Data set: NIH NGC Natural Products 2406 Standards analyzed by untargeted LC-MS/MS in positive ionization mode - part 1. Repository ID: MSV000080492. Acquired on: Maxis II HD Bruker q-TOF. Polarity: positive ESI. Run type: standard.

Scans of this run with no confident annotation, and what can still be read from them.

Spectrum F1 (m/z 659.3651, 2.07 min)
81.071 : 0.21 "C6H9+"
121.101 : 0.20 "C9H13+"
125.096 : 0.39 "C8H13O+"
135.120 : 0.39
158.977 : 0.15 "CH3O9+"
173.094 : 0.16
185.094 : 0.17 "C13H13O+"
189.093 : 0.43 "C12H13O2+"
190.093 : 0.17
201.131 : 0.16
257.154 : 0.15 "C17H21O2+"
299.167 : 0.22
309.194 : 0.15 "C14H29O7+"
352.201 : 0.14
363.219 : 0.31 "C21H31O5+"
383.104 : 0.16
407.256 : 0.19
425.270 : 0.28 "C20H41O9+"
426.272 : 0.20
427.286 : 0.27 "C20H43O9+"
443.280 : 0.70
444.283 : 0.52
445.300 : 0.42 "C27H41O5+"
461.290 : 1.00 "C27H41O6+"
462.296 : 0.38
479.297 : 0.32 "C27H43O7+"
497.313 : 0.85 "C27H45O8+"
498.312 : 0.35
ID: Best ion formula, uncertain: C33H55O13+.
Chance of each structure for C33H54O13 [M+H]+: CC(C)(O)CCC(OC1OC(CO)C(O)C(O)C1O)C(C)(O)C1CCC2(O)C3=CC(=O)C4CC(O)C(O)C(O)C4(C)C3CCC12C: 39%; none of these: 61%

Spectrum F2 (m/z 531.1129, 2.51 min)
225.055 : 0.09 "C14H9O3+"
253.050 : 0.13 "C15H9O4+"
283.060 : 1.00 "C16H11O5+"
284.064 : 0.12
ID: [M+H]+ of C25H22O13; a weak lead is O=C(O)CC(=O)OCC1OC(Oc2ccc3c(=O)c(-c4ccc5c(c4)OCO5)coc3c2)C(O)C(O)C1O or something close to it.
Chance of each structure for C25H22O13 [M+H]+: O=C(O)CC(=O)OCC1OC(Oc2ccc3c(=O)c(-c4ccc5c(c4)OCO5)coc3c2)C(O)C(O)C1O: 70%; none of these: 30%

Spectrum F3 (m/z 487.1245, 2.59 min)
225.056 : 0.17 "C14H9O3+"
253.050 : 0.17 "C15H9O4+"
283.061 : 1.00 "C16H11O5+"
284.065 : 0.08
ID: [M+H]+ of C24H22O11; a weak lead is CC(=O)OCC1OC(Oc2ccc3c(=O)c(-c4ccc5c(c4)OCO5)coc3c2)C(O)C(O)C1O or something close to it. Class: Isoflavonoids.
Chance of each structure for C24H22O11 [M+H]+: CC(=O)OCC1OC(Oc2ccc3c(=O)c(-c4ccc5c(c4)OCO5)coc3c2)C(O)C(O)C1O: 17%; none of these: 83%

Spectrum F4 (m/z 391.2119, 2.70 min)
131.079 : 0.03
133.069 : 0.03
137.052 : 0.04
145.063 : 0.05 "C10H9O+"
161.061 : 0.04 "C10H9O2+"
201.089 : 0.19 "C13H13O2+"
202.100 : 0.16
215.105 : 0.03
216.111 : 0.08
217.122 : 0.04
230.091 : 0.06
244.118 : 0.05
245.121 : 0.20
257.124 : 0.03
258.130 : 0.03
259.132 : 1.00 "C16H19O3+"
260.137 : 0.15
284.194 : 0.04
287.126 : 0.18 "C17H19O4+"
345.209 : 0.18 "C21H29O4+ (loss of CH2O2)"
346.205 : 0.08
373.199 : 0.06 "C22H29O5+ (loss of H2O)"
391.214 : 0.06 "C22H31O6+ precursor"
ID: Ion C22H31O6+, likely [M+H]+ of C22H30O6; structure open.

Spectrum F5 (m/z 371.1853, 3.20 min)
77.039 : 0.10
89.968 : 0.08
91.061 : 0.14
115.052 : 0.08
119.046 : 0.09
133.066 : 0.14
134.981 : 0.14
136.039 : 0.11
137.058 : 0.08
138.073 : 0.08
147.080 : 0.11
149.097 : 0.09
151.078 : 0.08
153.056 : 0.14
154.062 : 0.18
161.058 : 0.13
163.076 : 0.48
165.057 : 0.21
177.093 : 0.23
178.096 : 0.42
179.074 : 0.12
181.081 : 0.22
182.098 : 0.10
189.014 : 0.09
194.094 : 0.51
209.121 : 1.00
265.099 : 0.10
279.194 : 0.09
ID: Ion formula C22H27O5+; adduct and structure open. Much of the strong signal is not assigned to this ion.

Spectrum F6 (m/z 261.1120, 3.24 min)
78.049 : 0.11
90.049 : 0.08
105.031 : 0.09
105.069 : 0.10 "C8H9+"
115.056 : 0.13
116.064 : 0.12
118.039 : 0.17
120.042 : 0.10
135.041 : 0.07
146.035 : 0.11
148.046 : 0.13
159.087 : 0.09
161.056 : 0.07
162.032 : 0.45
162.160 : 0.07
176.045 : 0.49
177.054 : 0.25 "C10H9O3+ (loss of C5H8O)"
178.057 : 0.05
190.023 : 0.15
204.042 : 0.22
205.016 : 0.15
205.050 : 1.00 "C11H9O4+ (loss of C4H8)"
219.066 : 0.65 "C12H11O4+ (loss of C3H6)"
220.070 : 0.06
261.114 : 0.33 "C15H17O4+ precursor"
ID: [M+H]+ of C15H16O4; a weak lead is 8-hydroxy-7-methoxy-3-(2-methylbut-3-en-2-yl)chromen-2-one, C=CC(C)(C)c1cc2ccc(OC)c(O)c2oc1=O or something close to it.
Chance of each structure for C15H16O4 [M+H]+: 8-hydroxy-7-methoxy-3-(2-methylbut-3-en-2-yl)chromen-2-one, C=CC(C)(C)c1cc2ccc(OC)c(O)c2oc1=O: 37%; 3-(1,1-dimethylallyl)-7-hydroxy-8-methoxycoumarin, C=CC(C)(C)c1cc2ccc(O)c(OC)c2oc1=O: 25%; 3-(1',1'-dimethyl-allyl)-6-hydroxy-7-methoxy-coumarin, C=CC(C)(C)c1cc2cc(O)c(OC)cc2oc1=O: 4%; 3-(1,1-Dimethylallyl)scopoletin, C=CC(C)(C)c1cc2cc(OC)c(O)cc2oc1=O: 4%; none of these: 30%

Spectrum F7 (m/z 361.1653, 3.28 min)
107.049 : 0.04
121.066 : 0.04
133.034 : 0.03
133.064 : 0.05 "C9H9O+"
135.082 : 0.11 "C9H11O+"
147.045 : 0.05 "C9H7O2+"
147.081 : 0.05 "C10H11O+"
148.051 : 0.03
149.058 : 0.05
151.076 : 0.13 "C9H11O2+"
153.057 : 0.10
154.061 : 0.06
163.076 : 0.19 "C10H11O2+"
165.055 : 0.06 "C9H9O3+"
166.063 : 0.06
168.080 : 0.15
177.092 : 0.04
178.099 : 0.26
179.072 : 0.15 "C10H11O3+"
181.088 : 0.29 "C10H13O3+"
194.095 : 0.32
209.118 : 1.00 "C12H17O3+"
210.123 : 0.07
ID: [M+H]+ of C20H24O6; a weak lead is COc1cc(C=O)ccc1OC(C)Cc1cc(OC)c(OC)c(OC)c1 or something close to it. Class: Benzene and substituted derivatives.
Chance of each structure for C20H24O6 [M+H]+: COc1cc(C=O)ccc1OC(C)Cc1cc(OC)c(OC)c(OC)c1: 44%; none of these: 56%

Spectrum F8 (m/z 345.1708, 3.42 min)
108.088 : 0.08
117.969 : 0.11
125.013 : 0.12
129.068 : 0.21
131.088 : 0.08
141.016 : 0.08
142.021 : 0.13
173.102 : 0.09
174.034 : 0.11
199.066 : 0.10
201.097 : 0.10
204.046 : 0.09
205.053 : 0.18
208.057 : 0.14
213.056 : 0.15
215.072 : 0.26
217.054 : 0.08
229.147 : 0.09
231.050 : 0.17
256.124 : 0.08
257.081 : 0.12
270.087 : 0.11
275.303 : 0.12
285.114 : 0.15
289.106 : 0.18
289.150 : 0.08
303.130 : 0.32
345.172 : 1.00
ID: Ion formula C20H25O5+; adduct and structure open. A better scan would help confirm this.

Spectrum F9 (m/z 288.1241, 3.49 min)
105.034 : 0.04 "C7H5O+"
129.035 : 0.12 "C9H5O+"
130.035 : 0.06
147.044 : 0.54 "C9H7O2+"
175.041 : 0.04
185.023 : 0.07
203.034 : 1.00 "C11H7O4+ (loss of C5H11N)"
204.045 : 0.06
ID: Tentatively Imperatorin, CC(C)=CCOc1c2occc2cc2ccc(=O)oc12 (C16H14O4, [M+NH4]+).
Chance of each structure for C16H14O4 [M+NH4]+: Imperatorin, CC(C)=CCOc1c2occc2cc2ccc(=O)oc12: 61%; 9-(2-methylbut-3-en-2-yloxy)furo[3,2-g]chromen-7-one, C=CC(C)(C)Oc1c2occc2cc2ccc(=O)oc12: 11%; isoimperatorin, CC(C)=CCOc1c2ccoc2cc2oc(=O)ccc12: 7%; Lanatin, CC(C)=CCOc1cc2occc2c2oc(=O)ccc12: 6%; none of these: 15%

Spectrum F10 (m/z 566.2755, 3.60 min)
190.062 : 0.05
191.068 : 0.03
219.066 : 0.76 "C12H11O4+"
220.068 : 0.07
233.082 : 0.45 "C13H13O4+"
234.085 : 0.07
275.129 : 1.00 "C16H19O4+"
276.132 : 0.12
ID: Best ion formula, uncertain: C32H40NO8+. Another ion of the same compound would help confirm this.

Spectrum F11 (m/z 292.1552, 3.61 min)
115.052 : 0.09 "C9H7+"
118.042 : 0.12
119.051 : 0.12 "C8H7O+"
120.050 : 0.08
130.043 : 0.07
142.082 : 0.09
146.070 : 0.07
147.043 : 0.13 "C9H7O2+"
148.050 : 0.26
156.052 : 0.08
159.035 : 0.14
161.017 : 0.10
161.948 : 0.06
171.059 : 0.13
175.041 : 0.29 "C10H7O3+"
176.049 : 0.12
177.045 : 0.11
179.073 : 0.06
190.054 : 0.12
191.059 : 0.08
203.033 : 0.11
219.065 : 1.00 "C12H11O4+ (loss of C4H11N)"
233.084 : 0.29
243.108 : 0.11
245.083 : 0.09
275.129 : 0.33 "C16H19O4+ (loss of NH3)"
276.111 : 0.09
ID: Best ion formula, uncertain: C16H22NO4+.

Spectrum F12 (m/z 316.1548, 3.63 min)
93.057 : 0.12
130.064 : 0.08 "C9H8N+"
136.925 : 0.06
143.073 : 0.20
144.079 : 0.44 "C10H10N+"
145.086 : 0.15 "C7H13O3+"
157.088 : 0.31 "C8H13O3+"
158.056 : 0.05
158.098 : 0.05
160.078 : 0.06
160.113 : 0.06 "C11H14N+"
161.047 : 0.05
163.065 : 0.10
174.061 : 0.06
176.074 : 0.07
186.057 : 0.09
200.072 : 0.10 "C12H10NO2+"
201.153 : 0.45
226.080 : 0.09
228.062 : 0.15
233.140 : 0.11
244.100 : 0.10
245.103 : 0.06
245.136 : 0.07
246.085 : 0.08
247.081 : 0.08
248.070 : 0.06
316.156 : 1.00 "C18H22NO4+ precursor"
ID: Best ion formula, uncertain: C18H22NO4+.
Chance of each structure for C18H21NO4 [M+H]+: CC1(C)OC(=O)C2(Cc3ccccc3N3CCCCC32)C(=O)O1: 43%; none of these: 57%

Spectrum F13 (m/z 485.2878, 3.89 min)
85.102 : 0.04
98.985 : 0.16 "H4O4P+"
109.104 : 0.03
155.010 : 0.12 "C3H8O5P+"
239.234 : 0.04
247.059 : 0.03
313.275 : 1.00 "C19H37O3+"
314.275 : 0.14
ID: Tentatively the lipid LPG 16:0 (C22H45O9P, [M+H]+).

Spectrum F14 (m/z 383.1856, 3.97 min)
93.062 : 0.04
107.084 : 0.04
119.086 : 0.07 "C9H11+"
186.065 : 0.04
197.137 : 0.06
209.092 : 0.05
210.104 : 0.05
213.093 : 0.05 "C14H13O2+"
223.113 : 0.06 "C16H15O+"
225.128 : 0.05 "C16H17O+"
227.108 : 0.03 "C15H15O2+"
239.145 : 0.03 "C17H19O+"
253.163 : 0.03
254.116 : 0.03
255.137 : 0.05 "C17H19O2+"
265.127 : 0.03
267.139 : 0.12 "C18H19O2+"
268.144 : 0.04
281.123 : 0.04
311.165 : 0.04 "C20H23O3+ (loss of C3H4O2)"
311.203 : 0.24 "C21H27O2+ (loss of C2O3)"
312.206 : 0.05
313.179 : 0.03 "C20H25O3+ (loss of C3H2O2)"
339.123 : 0.08 "C20H19O5+ (loss of C3H8)"
354.141 : 0.04
355.152 : 0.03 "C21H23O5+ (loss of C2H4)"
355.192 : 0.04 "C22H27O4+ (loss of CO)"
383.184 : 1.00 "C23H27O5+ precursor"
ID: Best ion formula, uncertain: C23H27O5+. A better scan would help confirm this.

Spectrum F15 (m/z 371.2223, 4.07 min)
169.100 : 0.03
197.132 : 0.05 "C15H17+"
207.117 : 0.09 "C16H15+"
209.098 : 0.04 "C15H13O+"
210.104 : 0.06
211.149 : 0.05 "C16H19+"
221.134 : 0.04 "C17H17+"
224.119 : 0.04
225.129 : 0.12 "C16H17O+"
239.146 : 0.04 "C17H19O+"
254.164 : 0.04
267.139 : 0.10 "C18H19O2+"
281.155 : 0.03
282.163 : 0.04
297.187 : 0.07 "C20H25O2+ (loss of C3H6O2)"
311.202 : 1.00 "C21H27O2+ (loss of C2H4O2)"
312.204 : 0.16
339.196 : 0.13 "C22H27O3+ (loss of CH4O)"
ID: Best ion formula, uncertain: C23H31O4+.
Chance of each structure for C23H30O4 [M+H]+: Sclerotiorin C, CCC(C)C=C(C)C=CC1=CC2=CC(=O)C3(C)OC(C)(OC)CC3C2=CO1: 15%; none of these: 85%

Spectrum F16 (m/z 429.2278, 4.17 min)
145.065 : 0.04
146.072 : 0.03
159.080 : 0.06 "C11H11O+"
183.081 : 0.03
197.095 : 0.05 "C14H13O+"
197.132 : 0.04
207.116 : 0.08 "C16H15+"
210.105 : 0.07
211.113 : 0.04
223.113 : 0.03
225.128 : 0.14 "C16H17O+"
237.126 : 0.04
254.166 : 0.09
265.123 : 0.03
267.174 : 0.05 "C19H23O+"
309.186 : 0.16 "C21H25O2+"
323.164 : 0.11 "C21H23O3+"
355.192 : 0.04
365.180 : 0.03
369.207 : 1.00 "C23H29O4+ (loss of C2H4O2)"
370.210 : 0.23
397.202 : 0.32 "C24H29O5+ (loss of CH4O)"
398.203 : 0.06
429.228 : 0.39 "C25H33O6+ precursor"
ID: Ion C25H33O6+, likely [M+H]+ of C25H32O6; structure open. A better scan would help confirm this.

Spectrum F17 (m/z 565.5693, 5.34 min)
281.296 : 0.19 "C18H37N2+"
282.281 : 0.83 "C18H36NO+"
283.284 : 0.16
299.306 : 0.25 "C18H39N2O+"
300.317 : 0.03
309.328 : 0.13 "C20H41N2+"
310.312 : 1.00 "C20H40NO+"
311.315 : 0.20
327.336 : 0.16 "C20H43N2O+"
328.341 : 0.08
565.574 : 0.29
ID: [M+H]+ of C36H72N2O2; probably N-[2-(hexadecanoylamino)ethyl]octadecanamide, CCCCCCCCCCCCCCCCCC(=O)NCCNC(=O)CCCCCCCCCCCCCCC or a near isomer. Class: Fatty Acyls.
Chance of each structure for C36H72N2O2 [M+H]+: N-[2-(hexadecanoylamino)ethyl]octadecanamide, CCCCCCCCCCCCCCCCCC(=O)NCCNC(=O)CCCCCCCCCCCCCCC: 73%; none of these: 27%

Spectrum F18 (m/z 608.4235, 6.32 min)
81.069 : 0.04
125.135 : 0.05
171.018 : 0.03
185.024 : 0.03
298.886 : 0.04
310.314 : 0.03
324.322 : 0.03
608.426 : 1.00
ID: Best ion formula, uncertain: C36H60NNaO3P+. Another ion of the same compound would help confirm this.

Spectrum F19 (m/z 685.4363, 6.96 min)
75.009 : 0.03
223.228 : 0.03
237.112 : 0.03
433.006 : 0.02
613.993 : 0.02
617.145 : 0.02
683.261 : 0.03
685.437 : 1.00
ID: Best ion formula, uncertain: C42H63NaO4P+. Another ion of the same compound would help confirm this.
